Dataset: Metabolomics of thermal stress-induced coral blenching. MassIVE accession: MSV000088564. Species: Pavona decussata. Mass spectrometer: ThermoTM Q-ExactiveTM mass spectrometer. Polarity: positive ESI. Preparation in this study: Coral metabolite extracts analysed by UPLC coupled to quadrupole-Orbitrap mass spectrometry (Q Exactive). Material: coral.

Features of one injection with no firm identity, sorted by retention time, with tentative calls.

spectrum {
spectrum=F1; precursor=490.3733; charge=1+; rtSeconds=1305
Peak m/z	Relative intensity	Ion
104.107	58.0	C5H14NO+
132.102	12.7	C6H14NO2+
490.373	100.0	C26H52NO7+ precursor
}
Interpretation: [M+H]+ of C26H51NO7; probably LDGCC 16:0, CCCCCCCCCCCCCCCC(=O)OCC(O)COC(OCC[N+](C)(C)C)C(=O)[O-] or a near isomer.
Ranked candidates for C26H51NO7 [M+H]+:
- LDGCC 16:0, CCCCCCCCCCCCCCCC(=O)OCC(O)COC(OCC[N+](C)(C)C)C(=O)[O-] 84%
- other 16%

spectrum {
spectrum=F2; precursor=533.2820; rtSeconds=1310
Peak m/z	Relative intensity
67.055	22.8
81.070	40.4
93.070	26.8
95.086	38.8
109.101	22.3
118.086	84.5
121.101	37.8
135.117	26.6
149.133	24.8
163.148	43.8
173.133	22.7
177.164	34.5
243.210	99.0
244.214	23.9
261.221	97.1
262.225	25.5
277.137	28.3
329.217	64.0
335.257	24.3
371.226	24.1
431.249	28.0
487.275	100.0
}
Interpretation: Small ions: 173.133 C13H17+, 163.148 C12H19+, 149.133 C11H17+, 135.117 C10H15+, 121.101 C9H13+, 118.086 C5H12NO2+, 109.101 C8H13+, 95.086 C7H11+, 93.070 C7H9+, 81.070 C6H9+, 67.055 C5H7+.

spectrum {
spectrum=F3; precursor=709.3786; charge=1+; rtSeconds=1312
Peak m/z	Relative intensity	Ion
57.034	20.6	C3H5O+
61.029	54.2	C2H5O2+
67.055	29.7	C5H7+
69.034	19.4	C4H5O+
73.029	25.6	C3H5O2+
79.055	25.0	C6H7+
81.070	27.1	C6H9+
85.029	100.0	C4H5O2+
91.039	83.4	C3H7O3+
91.054	30.0	C7H7+
93.070	29.3	C7H9+
95.086	24.7	C7H11+
97.029	68.6	C5H5O2+
105.070	22.9	C8H9+
107.086	23.1	C8H11+
119.086	29.3	C9H11+
121.102	19.0	C9H13+
127.039	44.8	C6H7O3+
131.085	29.1	C10H11+
133.101	23.3	C10H13+
145.049	36.4	C6H9O4+
385.274	59.1	C25H37O3+
}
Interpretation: Best ion formula, uncertain: C37H57O13+.

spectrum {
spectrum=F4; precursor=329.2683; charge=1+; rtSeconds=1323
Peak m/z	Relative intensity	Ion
57.070	20.3	C4H9+
67.055	26.4	C5H7+
69.070	30.2	C5H9+
81.070	60.2	C6H9+
83.086	47.0	C6H11+
93.070	17.2	C7H9+
95.086	50.4	C7H11+
97.065	15.7	C6H9O+
97.101	41.5	C7H13+
107.086	24.3	C8H11+
109.102	36.1	C8H13+
111.081	15.4	C7H11O+
121.101	76.4	C9H13+
123.117	40.4	C9H15+
135.117	71.5	C10H15+ loss of C9H22O4
137.133	25.6	C10H17+ loss of C9H20O4
149.132	36.4	C11H17+ loss of C8H20O4
163.148	18.6	C12H19+ loss of C7H18O4
219.211	100.0	C16H27+ loss of C3H10O4
237.221	98.1	C16H29O+ loss of C3H8O3
238.224	17.8
311.258	72.3	C19H35O3+ loss of H2O
}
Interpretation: Likely the lipid MG 16:1 (C19H36O4, [M+H]+).

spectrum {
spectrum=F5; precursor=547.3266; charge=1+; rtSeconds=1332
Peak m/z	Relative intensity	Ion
61.029	70.5	C2H5O2+
67.055	70.7	C5H7+
73.029	39.8	C3H5O2+
79.055	66.0	C6H7+
81.070	77.4	C6H9+
85.029	100.0	C4H5O2+
91.039	97.8	C3H7O3+
91.055	75.6	C7H7+
93.070	84.9	C7H9+
95.086	51.4	C7H11+
97.029	78.3	C5H5O2+
105.070	48.9	C8H9+
107.086	44.7	C8H11+
117.070	43.6	C9H9+
119.086	58.0	C9H11+
121.101	45.3	C9H13+
127.039	48.0	C6H7O3+
131.086	55.4	C10H11+
133.101	38.2	C10H13+
145.101	43.7	C11H13+
385.274	80.9	C25H37O3+ loss of C6H10O5
547.328	38.9	C31H47O8+ precursor
}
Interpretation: Best ion formula, uncertain: C31H47O8+.

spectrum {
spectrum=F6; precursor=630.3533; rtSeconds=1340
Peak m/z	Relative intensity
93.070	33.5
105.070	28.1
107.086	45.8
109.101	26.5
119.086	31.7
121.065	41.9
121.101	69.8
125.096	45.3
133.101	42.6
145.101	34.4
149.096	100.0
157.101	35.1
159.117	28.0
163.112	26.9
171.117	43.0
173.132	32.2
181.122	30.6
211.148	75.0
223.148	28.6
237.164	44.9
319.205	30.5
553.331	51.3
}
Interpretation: Formula candidates: C37H48N3O6+ (score 0.13, explains 100%). Small ions: 173.132 C13H17+, 171.117 C13H15+, 159.117 C12H15+, 157.101 C12H13+, 145.101 C11H13+, 133.101 C10H13+, 125.096 C8H13O+, 121.101 C9H13+, 121.065 C8H9O+, 119.086 C9H11+, 109.101 C8H13+, 107.086 C8H11+, 105.070 C8H9+, 93.070 C7H9+.

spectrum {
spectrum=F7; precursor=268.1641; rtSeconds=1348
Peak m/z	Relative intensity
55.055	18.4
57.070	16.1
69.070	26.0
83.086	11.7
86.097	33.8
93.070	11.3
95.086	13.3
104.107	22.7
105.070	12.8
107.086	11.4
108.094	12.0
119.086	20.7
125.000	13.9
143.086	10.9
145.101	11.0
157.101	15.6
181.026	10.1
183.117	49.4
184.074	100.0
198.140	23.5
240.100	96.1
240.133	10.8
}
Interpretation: Mass differences fit C2H4 to 240.133. Small ions: 119.086 C9H11+, 107.086 C8H11+, 105.070 C8H9+, 104.107 C5H14NO+, 95.086 C7H11+, 93.070 C7H9+, 86.097 C5H12N+, 83.086 C6H11+, 69.070 C5H9+, 57.070 C4H9+, 55.055 C4H7+.

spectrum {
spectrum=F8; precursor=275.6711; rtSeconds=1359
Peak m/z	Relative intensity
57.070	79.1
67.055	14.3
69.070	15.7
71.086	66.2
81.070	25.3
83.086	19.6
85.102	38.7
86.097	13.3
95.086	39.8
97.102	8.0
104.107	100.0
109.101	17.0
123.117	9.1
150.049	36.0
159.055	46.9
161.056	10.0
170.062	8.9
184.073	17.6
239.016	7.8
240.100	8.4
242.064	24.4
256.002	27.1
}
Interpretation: Small ions: 71.086 C5H11+, 69.070 C5H9+, 67.055 C5H7+, 57.070 C4H9+.

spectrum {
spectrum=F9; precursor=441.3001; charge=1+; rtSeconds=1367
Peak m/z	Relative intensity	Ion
57.071	6.0	C4H9+
69.070	13.9	C5H9+
71.086	6.5	C5H11+
81.070	11.2	C6H9+
83.086	8.7	C6H11+
85.101	6.8	C6H13+
95.086	22.4	C7H11+
97.101	6.2	C7H13+
107.086	7.3	C8H11+
109.065	8.8	C7H9O+
109.101	12.6	C8H13+
123.117	13.5	C9H15+
163.148	9.5	C12H19+
229.122	100.0	C15H17O2+
230.129	38.6
231.138	14.7	C15H19O2+
269.154	21.2	C18H21O2+ loss of C10H20O2
315.232	59.3	C21H31O2+ loss of C7H10O2
316.235	6.8
317.248	10.1	C21H33O2+ loss of C7H8O2
408.302	9.6
441.298	12.6	C28H41O4+ precursor
}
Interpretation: Best ion formula, uncertain: C28H41O4+.

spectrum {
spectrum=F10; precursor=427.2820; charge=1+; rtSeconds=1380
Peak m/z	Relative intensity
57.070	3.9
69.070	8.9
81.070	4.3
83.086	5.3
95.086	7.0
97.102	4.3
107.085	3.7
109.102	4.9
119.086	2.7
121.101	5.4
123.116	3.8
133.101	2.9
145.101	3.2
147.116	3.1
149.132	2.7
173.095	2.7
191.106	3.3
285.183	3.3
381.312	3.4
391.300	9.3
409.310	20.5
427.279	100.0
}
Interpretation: Small ions: 123.116 C9H15+, 121.101 C9H13+, 119.086 C9H11+, 109.102 C8H13+, 107.085 C8H11+, 97.102 C7H13+, 95.086 C7H11+, 83.086 C6H11+, 81.070 C6H9+, 69.070 C5H9+, 57.070 C4H9+.

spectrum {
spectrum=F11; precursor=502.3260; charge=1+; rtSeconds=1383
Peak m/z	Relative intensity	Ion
86.097	17.9	C5H12N+
104.107	100.0	C5H14NO+
443.254	93.6	C21H41NaO6P+ loss of C3H9N
444.257	9.5
502.327	37.2	C24H50NNaO6P+ precursor
}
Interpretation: Likely formula C24H50NO6P ([M+Na]+, ion C24H50NNaO6P+).

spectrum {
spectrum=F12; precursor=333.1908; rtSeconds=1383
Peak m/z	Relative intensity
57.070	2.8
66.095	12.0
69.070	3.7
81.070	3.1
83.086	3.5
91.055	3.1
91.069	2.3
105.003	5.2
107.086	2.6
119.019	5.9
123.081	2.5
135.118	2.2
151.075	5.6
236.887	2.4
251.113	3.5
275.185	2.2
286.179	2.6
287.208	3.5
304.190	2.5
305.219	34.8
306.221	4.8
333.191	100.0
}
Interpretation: Small ions: 135.118 C10H15+, 123.081 C8H11O+, 107.086 C8H11+, 91.055 C7H7+, 83.086 C6H11+, 81.070 C6H9+, 69.070 C5H9+, 57.070 C4H9+.

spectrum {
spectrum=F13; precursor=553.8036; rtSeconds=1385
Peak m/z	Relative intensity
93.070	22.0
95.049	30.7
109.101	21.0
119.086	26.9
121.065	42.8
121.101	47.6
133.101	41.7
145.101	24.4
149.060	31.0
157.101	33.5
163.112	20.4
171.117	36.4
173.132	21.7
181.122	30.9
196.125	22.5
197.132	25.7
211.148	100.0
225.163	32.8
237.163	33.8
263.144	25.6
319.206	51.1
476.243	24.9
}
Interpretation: Small ions: 173.132 C13H17+, 171.117 C13H15+, 163.112 C11H15O+, 157.101 C12H13+, 145.101 C11H13+, 133.101 C10H13+, 121.101 C9H13+, 121.065 C8H9O+, 119.086 C9H11+, 109.101 C8H13+, 95.049 C6H7O+, 93.070 C7H9+.

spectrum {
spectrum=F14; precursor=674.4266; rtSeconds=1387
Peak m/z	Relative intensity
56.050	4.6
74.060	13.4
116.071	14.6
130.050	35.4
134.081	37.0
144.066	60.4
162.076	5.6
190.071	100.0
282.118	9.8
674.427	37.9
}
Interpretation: Formula candidates: C38H60NO9+ (score 0.67, explains 90%). If right, neutral C38H59NO9, [M+H]+. Under C38H60NO9+: peaks explained: 282.118 C10H20NO8+, 190.071 C7H12NO5+, 162.076 C6H12NO4+, 144.066 C6H10NO3+, 134.081 C5H12NO3+, 130.050 C5H8NO3+, 116.071 C5H10NO2+, 74.060 C3H8NO+, 56.050 C3H6N+.

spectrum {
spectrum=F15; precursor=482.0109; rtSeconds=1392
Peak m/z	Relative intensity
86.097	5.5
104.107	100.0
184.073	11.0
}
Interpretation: Small ions: 104.107 C5H14NO+, 86.097 C5H12N+.
